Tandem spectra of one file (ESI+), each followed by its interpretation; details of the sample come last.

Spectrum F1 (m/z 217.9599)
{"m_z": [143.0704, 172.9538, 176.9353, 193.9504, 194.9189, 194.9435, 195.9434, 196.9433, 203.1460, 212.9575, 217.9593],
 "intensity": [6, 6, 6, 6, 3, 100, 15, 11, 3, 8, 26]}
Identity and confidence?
Likely inorganic or metal-containing ion. Observed at 94 s.

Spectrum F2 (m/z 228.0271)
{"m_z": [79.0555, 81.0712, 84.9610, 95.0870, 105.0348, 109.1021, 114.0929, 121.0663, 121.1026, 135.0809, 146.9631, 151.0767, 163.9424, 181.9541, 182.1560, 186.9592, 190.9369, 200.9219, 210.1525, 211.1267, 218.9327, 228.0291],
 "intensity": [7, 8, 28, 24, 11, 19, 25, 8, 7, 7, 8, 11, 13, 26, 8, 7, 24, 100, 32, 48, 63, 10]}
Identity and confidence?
Ion formula C10H7NNaO4+; adduct and structure open. This ion alone may not settle the call. Observed at 97 s.

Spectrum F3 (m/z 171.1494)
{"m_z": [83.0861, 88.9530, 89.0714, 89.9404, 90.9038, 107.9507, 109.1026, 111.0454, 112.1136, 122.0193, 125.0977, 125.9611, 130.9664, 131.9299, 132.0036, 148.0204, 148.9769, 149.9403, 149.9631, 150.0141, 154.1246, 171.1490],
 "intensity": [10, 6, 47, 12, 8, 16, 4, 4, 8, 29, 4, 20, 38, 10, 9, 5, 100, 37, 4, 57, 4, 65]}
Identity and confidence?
Best ion formula, uncertain: C9H19N2O+. This spectrum alone may not be enough to confirm it. Much of the strong signal is not assigned to this ion. Observed at 99 s.

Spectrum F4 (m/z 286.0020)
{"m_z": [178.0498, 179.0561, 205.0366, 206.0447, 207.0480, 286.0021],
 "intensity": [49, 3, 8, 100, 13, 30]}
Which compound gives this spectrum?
Likely formula C10H7NO7S ([M+H]+, ion C10H8NO7S+). Observed at 94 s.
Fragment ions: 286.0021 = C10H8NO7S+ precursor | 206.0447 = C10H8NO4+ (loss of SO3) | 178.0498 = C9H8NO3+

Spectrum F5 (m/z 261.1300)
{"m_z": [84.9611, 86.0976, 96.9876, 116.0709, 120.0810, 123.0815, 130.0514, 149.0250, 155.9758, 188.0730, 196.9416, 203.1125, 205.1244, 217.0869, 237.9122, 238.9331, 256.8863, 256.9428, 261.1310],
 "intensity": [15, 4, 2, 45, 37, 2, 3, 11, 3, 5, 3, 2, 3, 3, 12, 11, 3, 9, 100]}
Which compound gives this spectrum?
No formula scored well. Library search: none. Observed at 96 s.

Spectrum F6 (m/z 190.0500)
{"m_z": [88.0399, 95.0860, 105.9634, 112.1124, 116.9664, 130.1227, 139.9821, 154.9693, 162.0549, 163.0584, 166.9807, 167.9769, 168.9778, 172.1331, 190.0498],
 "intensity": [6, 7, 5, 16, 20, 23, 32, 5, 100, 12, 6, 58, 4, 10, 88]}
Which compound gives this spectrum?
[M+H]+ of C10H7NO3, probably Kynurenic acid, O=C(O)c1cc(=O)c2ccccc2[nH]1. Observed at 93 s.

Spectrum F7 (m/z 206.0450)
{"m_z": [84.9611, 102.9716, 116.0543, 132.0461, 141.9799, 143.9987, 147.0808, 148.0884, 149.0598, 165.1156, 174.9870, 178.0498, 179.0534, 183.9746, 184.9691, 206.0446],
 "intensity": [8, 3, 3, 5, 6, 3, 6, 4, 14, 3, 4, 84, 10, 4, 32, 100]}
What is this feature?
Likely formula C10H7NO4 ([M+H]+, ion C10H8NO4+). Observed at 92 s.
Fragment ions: 206.0446 = C10H8NO4+ precursor | 178.0498 = C9H8NO3+ (loss of CO)
Chance of each structure for C10H7NO4 [M+H]+: xanthurenic acid, O=C(O)c1cc(O)c2cccc(O)c2n1: 0.35 | (8-hydroxy-4-oxo-1H-quinolin-2-yl) formate, O=COc1cc(=O)c2cccc(O)c2[nH]1: 0.04 | 6-hydroxykynurenic acid, O=C(O)c1cc(=O)c2cc(O)ccc2[nH]1: 0.04 | none of these: 0.57

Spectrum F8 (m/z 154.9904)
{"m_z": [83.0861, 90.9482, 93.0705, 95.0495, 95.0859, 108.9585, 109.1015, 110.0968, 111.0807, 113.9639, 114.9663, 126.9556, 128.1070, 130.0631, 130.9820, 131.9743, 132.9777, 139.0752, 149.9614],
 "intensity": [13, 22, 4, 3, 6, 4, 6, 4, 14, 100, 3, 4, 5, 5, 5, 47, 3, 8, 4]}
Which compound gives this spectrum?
Probably not a sample metabolite as such: iron adduct ion, FeC4H7N2O+. Observed at 92 s.

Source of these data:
Organism listed for the study: Homo sapiens
Mass spectrometer: Q Exactive
Study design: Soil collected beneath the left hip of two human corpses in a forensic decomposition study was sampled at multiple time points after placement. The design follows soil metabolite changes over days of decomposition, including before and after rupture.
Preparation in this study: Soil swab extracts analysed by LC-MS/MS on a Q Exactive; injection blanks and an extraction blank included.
Treatment: corpse decomposition
Time: 14 days since placement
Health: post rupture
Setting: pine forest
Material: soil beneath corpse left hip
Study: Soil from Forensics Body Decomposition Project
Tags: Corpse, Swab, Decomposition
